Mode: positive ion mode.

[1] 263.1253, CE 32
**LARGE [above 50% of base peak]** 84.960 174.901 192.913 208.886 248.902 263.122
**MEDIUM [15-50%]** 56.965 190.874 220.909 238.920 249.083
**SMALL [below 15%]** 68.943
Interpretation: Reads as inorganic or metal-containing ion. Confidence 0.80. The spectrum may be mixed. Retention 758 s.

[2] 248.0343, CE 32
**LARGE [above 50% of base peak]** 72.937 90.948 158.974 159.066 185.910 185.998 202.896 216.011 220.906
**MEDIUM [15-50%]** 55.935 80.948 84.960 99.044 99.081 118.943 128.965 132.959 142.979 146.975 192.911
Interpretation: Reads as inorganic or metal-containing ion. Confidence 0.80. Retention 759 s.

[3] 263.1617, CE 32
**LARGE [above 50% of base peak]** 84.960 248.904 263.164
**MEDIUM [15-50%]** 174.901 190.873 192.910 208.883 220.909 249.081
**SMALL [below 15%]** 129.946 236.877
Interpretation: Reads as inorganic or metal-containing ion. Confidence 0.80. The spectrum may be mixed. Retention 759 s.

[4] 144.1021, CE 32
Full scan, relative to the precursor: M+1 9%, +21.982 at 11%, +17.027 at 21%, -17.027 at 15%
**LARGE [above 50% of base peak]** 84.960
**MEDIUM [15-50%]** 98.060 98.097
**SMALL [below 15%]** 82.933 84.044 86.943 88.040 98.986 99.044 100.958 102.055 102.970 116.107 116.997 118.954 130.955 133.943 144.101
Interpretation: The ion is C7H14NO2+. Much of the strong signal is not assigned to this ion. Retention 759 s.

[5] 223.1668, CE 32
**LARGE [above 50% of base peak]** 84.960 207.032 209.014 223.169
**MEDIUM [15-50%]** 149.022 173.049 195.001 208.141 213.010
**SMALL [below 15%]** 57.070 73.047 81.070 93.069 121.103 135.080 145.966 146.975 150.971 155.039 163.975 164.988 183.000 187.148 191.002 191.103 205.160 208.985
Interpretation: Small ions: 57.070 C4H9+. No confident formula. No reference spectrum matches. The spectrum may be mixed. Retention 759 s.

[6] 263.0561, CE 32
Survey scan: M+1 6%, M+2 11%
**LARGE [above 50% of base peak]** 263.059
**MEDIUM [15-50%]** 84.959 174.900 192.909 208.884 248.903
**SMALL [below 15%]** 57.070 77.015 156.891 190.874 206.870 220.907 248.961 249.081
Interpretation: Reads as inorganic or metal-containing ion. Confidence 0.80. Retention 759 s.

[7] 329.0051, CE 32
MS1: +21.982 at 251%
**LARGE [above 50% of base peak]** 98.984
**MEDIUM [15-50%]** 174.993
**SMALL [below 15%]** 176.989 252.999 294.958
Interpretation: Best ion formula, uncertain: C9H19Cl3O4P+. What was isolated is the M+2 isotope of that ion. Confidence 0.77. Retention 760 s.

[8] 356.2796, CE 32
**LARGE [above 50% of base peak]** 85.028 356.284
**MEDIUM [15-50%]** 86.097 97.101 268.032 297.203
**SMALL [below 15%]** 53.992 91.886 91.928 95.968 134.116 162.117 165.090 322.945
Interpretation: C20H38NO4+; most likely C20H37NO4 as [M+H]+. No structure assigned. Class: Fatty Acyls. A better scan would help confirm this. Confidence 0.88. The spectrum may be mixed. Retention 760 s.
Peaks:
- 356.284 = C20H38NO4+ precursor
- 97.101 = C7H13+
- 86.097 = C5H12N+
- 85.028 = C4H5O2+

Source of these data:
Source: Homo sapiens
Acquired on: Thermo Q Exactive HF-X Orbitrap
Run type: standard
Material: NIST SRM 1950 blood plasma
Sample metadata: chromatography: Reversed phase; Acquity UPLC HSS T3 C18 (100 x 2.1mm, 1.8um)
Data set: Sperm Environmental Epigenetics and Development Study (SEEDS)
